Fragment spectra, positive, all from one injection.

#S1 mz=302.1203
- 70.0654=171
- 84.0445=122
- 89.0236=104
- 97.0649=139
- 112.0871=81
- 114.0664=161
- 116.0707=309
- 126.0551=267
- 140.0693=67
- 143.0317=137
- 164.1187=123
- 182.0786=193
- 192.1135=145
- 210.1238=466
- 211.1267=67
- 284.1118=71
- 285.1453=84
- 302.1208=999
By mass alone: 116.0707 C5H10NO2+, 89.0236 C3H5O3+, 84.0445 C4H6NO+, 70.0654 C4H8N+. Often a marker: 84.0445 (glutamate or glutamine fragment), 70.0654 (proline immonium); isomers are possible. Formula candidates: C11H21NNaO7+ (80% of fragment height). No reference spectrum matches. It comes off at 22 s.

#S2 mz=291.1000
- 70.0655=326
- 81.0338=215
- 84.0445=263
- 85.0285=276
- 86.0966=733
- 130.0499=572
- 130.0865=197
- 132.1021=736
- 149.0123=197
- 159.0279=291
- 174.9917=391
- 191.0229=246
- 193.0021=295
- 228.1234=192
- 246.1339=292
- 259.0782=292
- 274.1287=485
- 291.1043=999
By mass alone: 130.0499 C5H8NO3+, 86.0966 C5H12N+, 85.0285 C4H5O2+, 84.0445 C4H6NO+, 70.0655 C4H8N+. Often a marker: 86.0966 (leucine or isoleucine immonium), 84.0445 (glutamate or glutamine fragment), 70.0655 (proline immonium); isomers are possible. No confident formula. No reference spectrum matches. It comes off at 23 s.

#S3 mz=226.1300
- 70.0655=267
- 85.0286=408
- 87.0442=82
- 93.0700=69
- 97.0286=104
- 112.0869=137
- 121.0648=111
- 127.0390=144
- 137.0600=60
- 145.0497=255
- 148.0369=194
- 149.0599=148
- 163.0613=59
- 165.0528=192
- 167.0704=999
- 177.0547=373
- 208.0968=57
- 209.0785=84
Ion formula C8H20NO6+; adduct and structure open. It comes off at 25 s.

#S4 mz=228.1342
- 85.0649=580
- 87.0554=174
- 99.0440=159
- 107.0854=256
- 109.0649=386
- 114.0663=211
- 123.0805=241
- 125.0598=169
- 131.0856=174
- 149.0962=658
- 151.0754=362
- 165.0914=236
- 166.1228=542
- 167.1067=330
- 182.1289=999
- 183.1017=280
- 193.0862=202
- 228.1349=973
Tentative composition C10H18N3O3+. It comes off at 87 s.
Peak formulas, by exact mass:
  85.0649 = C5H9O+
  87.0554 = C3H7N2O+
  99.0440 = C5H7O2+
  107.0854 = C8H11+
  109.0649 = C7H9O+
  114.0663 = C4H8N3O+
  123.0805 = C8H11O+
  125.0598 = C7H9O2+
  151.0754 = C9H11O2+ (loss of CH7N3O)
  182.1289 = C9H16N3O+ (loss of CH2O2)
  228.1349 = C10H18N3O3+ precursor

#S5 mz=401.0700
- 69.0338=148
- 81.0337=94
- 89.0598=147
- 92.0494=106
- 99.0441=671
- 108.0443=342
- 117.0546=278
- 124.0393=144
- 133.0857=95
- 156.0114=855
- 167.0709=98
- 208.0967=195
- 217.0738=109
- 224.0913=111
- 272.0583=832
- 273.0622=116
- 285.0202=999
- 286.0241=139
By mass alone: 117.0546 C5H9O3+, 92.0494 C6H6N+, 89.0598 C4H9O2+. No confident formula. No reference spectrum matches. It comes off at 123 s.

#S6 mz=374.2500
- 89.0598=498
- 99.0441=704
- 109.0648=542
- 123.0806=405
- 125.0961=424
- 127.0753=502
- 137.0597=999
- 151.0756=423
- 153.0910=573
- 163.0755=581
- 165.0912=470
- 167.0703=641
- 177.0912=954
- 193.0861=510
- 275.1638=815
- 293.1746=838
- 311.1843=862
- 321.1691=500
By mass alone: 89.0598 C4H9O2+. Often a marker: 89.0598 (polyethylene glycol unit); isomers are possible. No confident formula. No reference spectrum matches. It comes off at 134 s.

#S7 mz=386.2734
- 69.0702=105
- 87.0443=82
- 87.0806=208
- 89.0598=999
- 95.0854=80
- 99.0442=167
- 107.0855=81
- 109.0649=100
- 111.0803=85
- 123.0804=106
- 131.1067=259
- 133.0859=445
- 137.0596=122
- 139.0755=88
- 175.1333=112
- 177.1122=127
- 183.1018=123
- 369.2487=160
C17H40NO8+; most likely C17H36O8 as [M+NH4]+. No structure assigned. It comes off at 143 s.
Candidates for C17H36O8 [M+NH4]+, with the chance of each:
  CCCOCCOCCOCCOCCOCCOCCOCCO, p=30%
  CC(C)OCCOCCOCCOCCOCCOCCOCCO, p=16%
  something else, p=54%
Peak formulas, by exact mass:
  69.0702 = C5H9+
  87.0443 = C4H7O2+
  87.0806 = C5H11O+
  89.0598 = C4H9O2+
  95.0854 = C7H11+
  99.0442 = C5H7O2+
  107.0855 = C8H11+
  109.0649 = C7H9O+
  111.0803 = C7H11O+
  123.0804 = C8H11O+
  131.1067 = C7H15O2+
  133.0859 = C6H13O3+
  137.0596 = C8H9O2+
  139.0755 = C8H11O2+
  175.1333 = C9H19O3+
  177.1122 = C8H17O4+
  183.1018 = C10H15O3+
  369.2487 = C17H37O8+ (loss of NH3)

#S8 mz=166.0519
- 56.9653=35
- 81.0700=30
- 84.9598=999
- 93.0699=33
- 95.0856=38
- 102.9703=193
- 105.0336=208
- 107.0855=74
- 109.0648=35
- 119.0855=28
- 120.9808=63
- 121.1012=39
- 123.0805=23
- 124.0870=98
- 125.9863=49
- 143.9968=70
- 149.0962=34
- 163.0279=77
Probably not a sample metabolite as such: calcium adduct ion, CaC5H13NONa+. It comes off at 149 s.

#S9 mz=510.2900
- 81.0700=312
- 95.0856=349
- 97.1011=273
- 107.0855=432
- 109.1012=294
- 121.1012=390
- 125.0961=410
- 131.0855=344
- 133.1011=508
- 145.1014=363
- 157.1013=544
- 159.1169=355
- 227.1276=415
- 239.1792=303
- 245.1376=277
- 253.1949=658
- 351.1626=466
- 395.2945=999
C23H44NO11+; most likely C23H40O11 as [M+NH4]+. No structure assigned. A better scan would help confirm this. It comes off at 168 s.
Peak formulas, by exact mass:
  81.0700 = C6H9+
  95.0856 = C7H11+
  97.1011 = C7H13+
  107.0855 = C8H11+
  109.1012 = C8H13+
  121.1012 = C9H13+
  125.0961 = C8H13O+
  131.0855 = C10H11+
  133.1011 = C10H13+
  145.1014 = C11H13+
  157.1013 = C12H13+
  159.1169 = C12H15+
  227.1276 = C12H19O4+
  239.1792 = C18H23+
  245.1376 = C12H21O5+
  253.1949 = C19H25+
  351.1626 = C15H27O9+

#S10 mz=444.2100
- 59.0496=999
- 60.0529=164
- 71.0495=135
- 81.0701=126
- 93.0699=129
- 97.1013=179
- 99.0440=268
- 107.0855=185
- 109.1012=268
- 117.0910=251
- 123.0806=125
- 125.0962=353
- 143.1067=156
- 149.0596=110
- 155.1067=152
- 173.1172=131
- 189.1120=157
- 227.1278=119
By mass alone: 109.1012 C8H13+, 107.0855 C8H11+, 97.1013 C7H13+, 93.0699 C7H9+, 81.0701 C6H9+, 59.0496 C3H7O+. Formula candidates: C17H34NO12+ (95% of fragment height). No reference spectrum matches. It comes off at 174 s.

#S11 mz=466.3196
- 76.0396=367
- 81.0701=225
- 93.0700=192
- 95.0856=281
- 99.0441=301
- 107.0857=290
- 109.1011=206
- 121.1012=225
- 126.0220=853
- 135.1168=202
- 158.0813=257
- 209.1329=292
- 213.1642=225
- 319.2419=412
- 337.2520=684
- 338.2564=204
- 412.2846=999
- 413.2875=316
[M+H]+ of C26H43NO6; probably glycocholic acid, CC(CCC(=O)NCC(=O)O)C1CCC2C3C(O)CC4CC(O)CCC4(C)C3CC(O)C12C or a near isomer. Likely class: Steroids and steroid derivatives. A better scan would help confirm this. It comes off at 180 s.
Candidates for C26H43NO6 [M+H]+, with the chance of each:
  glycocholic acid, CC(CCC(=O)NCC(=O)O)C1CCC2C3C(O)CC4CC(O)CCC4(C)C3CC(O)C12C, p=41%
  CC(CCC(=O)NCC(=O)O)C1CCC2C3(O)CCC4CC(O)CCC4(C)C3CC(O)C12C, p=7%
  CC(CCC(=O)NCC(=O)O)C1CCC2C3CC(O)C4C(O)CCCC4(C)C3CC(O)C12C, p=4%
  something else, p=48%
Peak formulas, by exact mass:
  76.0396 = C2H6NO2+
  81.0701 = C6H9+
  93.0700 = C7H9+
  95.0856 = C7H11+
  99.0441 = C5H7O2+
  107.0857 = C8H11+
  109.1011 = C8H13+
  121.1012 = C9H13+
  135.1168 = C10H15+
  158.0813 = C7H12NO3+
  209.1329 = C16H17+
  213.1642 = C16H21+
  319.2419 = C24H31+
  337.2520 = C24H33O+
  412.2846 = C26H38NO3+ (loss of 3 H2O)

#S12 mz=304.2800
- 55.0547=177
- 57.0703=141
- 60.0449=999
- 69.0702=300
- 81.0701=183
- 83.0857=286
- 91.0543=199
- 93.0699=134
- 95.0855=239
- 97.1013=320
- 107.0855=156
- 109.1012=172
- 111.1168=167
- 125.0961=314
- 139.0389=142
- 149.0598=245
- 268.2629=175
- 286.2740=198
By mass alone: 97.1013 C7H13+, 95.0855 C7H11+, 93.0699 C7H9+, 91.0543 C7H7+, 83.0857 C6H11+, 81.0701 C6H9+, 69.0702 C5H9+, 60.0449 C2H6NO+, 57.0703 C4H9+, 55.0547 C4H7+. Often a marker: 91.0543 (benzyl or tropylium); isomers are possible. No confident formula. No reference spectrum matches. It comes off at 211 s.

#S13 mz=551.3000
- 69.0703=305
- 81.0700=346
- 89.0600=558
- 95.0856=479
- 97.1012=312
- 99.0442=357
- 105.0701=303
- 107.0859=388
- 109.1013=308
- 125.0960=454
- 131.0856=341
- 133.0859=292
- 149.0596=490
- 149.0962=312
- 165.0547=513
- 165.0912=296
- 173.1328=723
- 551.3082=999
By mass alone: 173.1328 C13H17+, 131.0856 C10H11+, 109.1013 C8H13+, 107.0859 C8H11+, 105.0701 C8H9+, 97.1012 C7H13+, 95.0856 C7H11+, 89.0600 C4H9O2+, 81.0700 C6H9+, 69.0703 C5H9+. Often a marker: 89.0600 (polyethylene glycol unit); isomers are possible. Formula candidates: C33H43O7+ (100% of fragment height). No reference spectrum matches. It comes off at 221 s.

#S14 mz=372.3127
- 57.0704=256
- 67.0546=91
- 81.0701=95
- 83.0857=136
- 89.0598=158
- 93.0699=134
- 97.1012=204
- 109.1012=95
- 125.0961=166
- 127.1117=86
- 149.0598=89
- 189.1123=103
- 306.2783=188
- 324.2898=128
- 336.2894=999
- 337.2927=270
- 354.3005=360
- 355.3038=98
Tentative composition C21H42NO4+. It comes off at 228 s.
Peak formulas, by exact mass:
  57.0704 = C4H9+
  67.0546 = C5H7+
  81.0701 = C6H9+
  83.0857 = C6H11+
  93.0699 = C7H9+
  97.1012 = C7H13+
  109.1012 = C8H13+
  125.0961 = C8H13O+
  127.1117 = C8H15O+
  149.0598 = C9H9O2+
  189.1123 = C9H17O4+
  306.2783 = C20H36NO+ (loss of CH6O3)
  324.2898 = C20H38NO2+ (loss of CH4O2)
  336.2894 = C21H38NO2+ (loss of 2 H2O)
  354.3005 = C21H40NO3+ (loss of H2O)

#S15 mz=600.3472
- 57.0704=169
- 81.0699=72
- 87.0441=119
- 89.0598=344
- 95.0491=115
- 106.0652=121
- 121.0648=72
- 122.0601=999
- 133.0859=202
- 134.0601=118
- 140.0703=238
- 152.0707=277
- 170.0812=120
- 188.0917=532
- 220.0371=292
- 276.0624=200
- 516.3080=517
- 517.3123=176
By mass alone: 106.0652 C7H8N+, 89.0598 C4H9O2+, 87.0441 C4H7O2+, 81.0699 C6H9+, 57.0704 C4H9+. Often a marker: 89.0598 (polyethylene glycol unit); isomers are possible. No confident formula. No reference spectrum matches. It comes off at 242 s.

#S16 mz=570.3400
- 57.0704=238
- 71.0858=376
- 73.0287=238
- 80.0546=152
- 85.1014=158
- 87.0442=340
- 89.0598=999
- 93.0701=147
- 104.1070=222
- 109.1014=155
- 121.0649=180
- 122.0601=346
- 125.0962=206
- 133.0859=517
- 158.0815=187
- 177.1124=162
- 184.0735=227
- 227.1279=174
By mass alone: 109.1014 C8H13+, 104.1070 C5H14NO+, 93.0701 C7H9+, 89.0598 C4H9O2+, 87.0442 C4H7O2+, 85.1014 C6H13+, 73.0287 C3H5O2+, 71.0858 C5H11+, 57.0704 C4H9+. Often a marker: 104.1070 (choline), 89.0598 (polyethylene glycol unit); isomers are possible. Formula candidates: C26H53NO10P+ (96% of fragment height). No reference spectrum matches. It comes off at 248 s.

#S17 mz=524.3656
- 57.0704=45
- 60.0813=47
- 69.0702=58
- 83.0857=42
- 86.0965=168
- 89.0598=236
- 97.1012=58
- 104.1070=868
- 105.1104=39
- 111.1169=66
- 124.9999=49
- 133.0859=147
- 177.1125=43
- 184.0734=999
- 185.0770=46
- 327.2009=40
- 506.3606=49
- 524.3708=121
By mass alone: 111.1169 C8H15+, 104.1070 C5H14NO+, 97.1012 C7H13+, 89.0598 C4H9O2+, 86.0965 C5H12N+, 69.0702 C5H9+. Often a marker: 104.1070 (choline), 89.0598 (polyethylene glycol unit); isomers are possible. No confident formula. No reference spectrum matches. It comes off at 272 s.

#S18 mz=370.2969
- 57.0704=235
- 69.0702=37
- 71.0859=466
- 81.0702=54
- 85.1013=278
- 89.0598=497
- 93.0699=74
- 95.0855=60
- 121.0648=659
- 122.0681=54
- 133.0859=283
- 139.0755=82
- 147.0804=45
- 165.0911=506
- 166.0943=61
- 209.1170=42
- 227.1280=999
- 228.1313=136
C21H40NO4+; most likely C21H36O4 as [M+NH4]+. No structure assigned. A better scan would help confirm this. It comes off at 273 s.
Peak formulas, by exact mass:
  57.0704 = C4H9+
  71.0859 = C5H11+
  81.0702 = C6H9+
  85.1013 = C6H13+
  93.0699 = C7H9+
  95.0855 = C7H11+
  121.0648 = C8H9O+
  139.0755 = C8H11O2+
  147.0804 = C10H11O+
  165.0911 = C10H13O2+
  227.1280 = C12H19O4+

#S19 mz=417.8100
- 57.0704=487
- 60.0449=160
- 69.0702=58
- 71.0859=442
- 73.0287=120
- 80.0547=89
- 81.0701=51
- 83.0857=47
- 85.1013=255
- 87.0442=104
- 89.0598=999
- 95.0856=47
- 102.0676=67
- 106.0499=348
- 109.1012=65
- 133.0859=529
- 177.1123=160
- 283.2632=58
By mass alone: 109.1012 C8H13+, 106.0499 C3H8NO3+, 89.0598 C4H9O2+, 87.0442 C4H7O2+, 85.1013 C6H13+, 81.0701 C6H9+, 73.0287 C3H5O2+, 71.0859 C5H11+, 69.0702 C5H9+, 60.0449 C2H6NO+, 57.0704 C4H9+. Often a marker: 89.0598 (polyethylene glycol unit); isomers are possible. No confident formula. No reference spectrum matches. It comes off at 278 s.

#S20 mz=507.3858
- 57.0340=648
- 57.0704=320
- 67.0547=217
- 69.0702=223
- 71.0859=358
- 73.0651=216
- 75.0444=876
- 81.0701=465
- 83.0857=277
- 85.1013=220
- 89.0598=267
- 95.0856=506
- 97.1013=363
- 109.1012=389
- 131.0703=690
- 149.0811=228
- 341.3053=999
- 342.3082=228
Tentatively CCCCCCCCCCCCCCCCCC(=O)OCC(O)COCC(O)COCC(O)CO or a related isomer (C27H54O8, [M+H]+). Likely class: Glycerolipids. It comes off at 291 s.
Candidates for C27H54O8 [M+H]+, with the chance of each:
  CCCCCCCCCCCCCCCCCC(=O)OCC(O)COCC(O)COCC(O)CO, p=27%
  CC(C)CCCCCCCCCCCCCCC(=O)OCC(O)COCC(O)COCC(O)CO, p=13%
  1,3-bis(2,3-dihydroxypropoxy)propan-2-yl octadecanoate, CCCCCCCCCCCCCCCCCC(=O)OC(COCC(O)CO)COCC(O)CO, p=5%
  something else, p=55%
Peak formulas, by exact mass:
  57.0340 = C3H5O+
  57.0704 = C4H9+
  67.0547 = C5H7+
  69.0702 = C5H9+
  71.0859 = C5H11+
  73.0651 = C4H9O+
  75.0444 = C3H7O2+
  81.0701 = C6H9+
  83.0857 = C6H11+
  85.1013 = C6H13+
  95.0856 = C7H11+
  97.1013 = C7H13+
  109.1012 = C8H13+
  131.0703 = C6H11O3+
  149.0811 = C6H13O4+
  341.3053 = C21H41O3+

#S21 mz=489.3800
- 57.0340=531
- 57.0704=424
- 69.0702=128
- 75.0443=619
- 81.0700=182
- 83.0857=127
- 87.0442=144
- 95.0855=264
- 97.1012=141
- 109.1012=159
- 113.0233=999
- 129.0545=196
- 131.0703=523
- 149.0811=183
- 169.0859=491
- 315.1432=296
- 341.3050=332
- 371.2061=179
C27H53O7+; most likely C27H52O7 as [M+H]+. No structure assigned. It comes off at 297 s.
Peak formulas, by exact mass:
  57.0340 = C3H5O+
  57.0704 = C4H9+
  69.0702 = C5H9+
  75.0443 = C3H7O2+
  81.0700 = C6H9+
  83.0857 = C6H11+
  87.0442 = C4H7O2+
  95.0855 = C7H11+
  97.1012 = C7H13+
  109.1012 = C8H13+
  113.0233 = C5H5O3+
  129.0545 = C6H9O3+
  131.0703 = C6H11O3+
  149.0811 = C6H13O4+
  169.0859 = C9H13O3+
  341.3050 = C21H41O3+

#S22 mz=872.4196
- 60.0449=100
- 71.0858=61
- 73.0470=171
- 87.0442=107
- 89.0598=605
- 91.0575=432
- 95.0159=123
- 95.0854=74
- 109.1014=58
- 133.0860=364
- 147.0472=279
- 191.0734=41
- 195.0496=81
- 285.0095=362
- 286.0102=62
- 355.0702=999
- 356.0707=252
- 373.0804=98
Likely siloxane background ion. It comes off at 310 s.

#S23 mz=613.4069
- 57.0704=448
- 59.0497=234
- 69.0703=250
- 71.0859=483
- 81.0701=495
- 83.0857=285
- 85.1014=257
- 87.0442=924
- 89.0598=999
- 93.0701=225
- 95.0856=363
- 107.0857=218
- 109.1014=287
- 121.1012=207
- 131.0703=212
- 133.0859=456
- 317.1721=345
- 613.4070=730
C35H58NaO7+; most likely C35H58O7 as [M+Na]+. No structure assigned. Another ion of the same compound would help confirm this. It comes off at 316 s.
Peak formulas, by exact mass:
  57.0704 = C4H9+
  59.0497 = C3H7O+
  69.0703 = C5H9+
  71.0859 = C5H11+
  81.0701 = C6H9+
  83.0857 = C6H11+
  85.1014 = C6H13+
  87.0442 = C4H7O2+
  93.0701 = C7H9+
  95.0856 = C7H11+
  107.0857 = C8H11+
  109.1014 = C8H13+
  121.1012 = C9H13+
  131.0703 = C6H11O3+
  317.1721 = C17H26NaO4+
  613.4070 = C35H58NaO7+ precursor

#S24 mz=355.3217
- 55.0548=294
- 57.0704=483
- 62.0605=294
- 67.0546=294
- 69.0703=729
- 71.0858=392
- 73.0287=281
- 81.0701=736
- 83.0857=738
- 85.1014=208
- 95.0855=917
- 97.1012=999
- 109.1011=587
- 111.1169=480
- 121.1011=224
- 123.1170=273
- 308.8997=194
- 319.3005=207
C22H43O3+; most likely C22H42O3 as [M+H]+. No structure assigned. It comes off at 318 s.
Peak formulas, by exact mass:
  55.0548 = C4H7+
  57.0704 = C4H9+
  67.0546 = C5H7+
  69.0703 = C5H9+
  71.0858 = C5H11+
  73.0287 = C3H5O2+
  81.0701 = C6H9+
  83.0857 = C6H11+
  85.1014 = C6H13+
  95.0855 = C7H11+
  97.1012 = C7H13+
  109.1011 = C8H13+
  111.1169 = C8H15+
  121.1011 = C9H13+
  123.1170 = C9H15+
  319.3005 = C22H39O+ (loss of 2 H2O)

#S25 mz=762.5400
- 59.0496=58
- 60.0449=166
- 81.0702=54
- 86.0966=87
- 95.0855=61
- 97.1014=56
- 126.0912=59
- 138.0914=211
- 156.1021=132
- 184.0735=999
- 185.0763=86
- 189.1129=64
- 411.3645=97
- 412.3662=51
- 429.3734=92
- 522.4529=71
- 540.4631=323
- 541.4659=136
Tentative composition C42H78NNaO7P+. Another ion of the same compound would help confirm this. It comes off at 323 s.
Peak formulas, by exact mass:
  59.0496 = C3H7O+
  60.0449 = C2H6NO+
  81.0702 = C6H9+
  86.0966 = C5H12N+
  95.0855 = C7H11+
  97.1014 = C7H13+
  126.0912 = C7H12NO+
  138.0914 = C8H12NO+
  156.1021 = C8H14NO2+
  189.1129 = C9H17O4+
  411.3645 = C29H47O+

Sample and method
Organism: Homo sapiens
Acquired on: Q Exactive
Extract: ethanol-water (9:1)
Time: day 1
Material: feces
Method: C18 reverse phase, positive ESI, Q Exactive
